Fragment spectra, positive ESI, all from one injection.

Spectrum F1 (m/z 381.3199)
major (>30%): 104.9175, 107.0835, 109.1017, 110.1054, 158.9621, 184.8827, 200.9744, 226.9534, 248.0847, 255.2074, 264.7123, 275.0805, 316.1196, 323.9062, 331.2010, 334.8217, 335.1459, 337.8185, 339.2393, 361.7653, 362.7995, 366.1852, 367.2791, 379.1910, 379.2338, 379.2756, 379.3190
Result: Best ion formula, uncertain: C27H41O+. This scan alone may not settle the call. Retention 9.4 min.

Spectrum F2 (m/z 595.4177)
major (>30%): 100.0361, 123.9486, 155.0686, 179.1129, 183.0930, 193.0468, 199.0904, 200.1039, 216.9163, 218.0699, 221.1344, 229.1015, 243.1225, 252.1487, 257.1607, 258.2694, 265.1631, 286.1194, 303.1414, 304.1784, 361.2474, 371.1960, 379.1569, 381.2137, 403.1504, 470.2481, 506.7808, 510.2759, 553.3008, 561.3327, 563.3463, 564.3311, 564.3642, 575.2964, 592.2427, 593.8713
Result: Best ion formula, uncertain: C32H60NaO8+. This scan alone may not settle the call. Retention 6.9 min.

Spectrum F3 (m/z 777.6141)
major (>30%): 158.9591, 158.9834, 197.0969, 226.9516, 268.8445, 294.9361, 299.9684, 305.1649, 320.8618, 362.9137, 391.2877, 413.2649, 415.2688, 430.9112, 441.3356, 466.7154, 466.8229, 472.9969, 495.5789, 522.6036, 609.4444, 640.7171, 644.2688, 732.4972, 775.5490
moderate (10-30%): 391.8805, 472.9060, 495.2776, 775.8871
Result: Best ion formula, uncertain: C42H86N2O8P+. Retention 10.4 min.

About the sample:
Species: Cyanobacteria
MS platform: maXis
Preparation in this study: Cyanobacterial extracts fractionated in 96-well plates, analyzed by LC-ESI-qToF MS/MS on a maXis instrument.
Run details: method: LC-ESI-qToF MS/MS, maXis
Dataset: Cyanobacteria
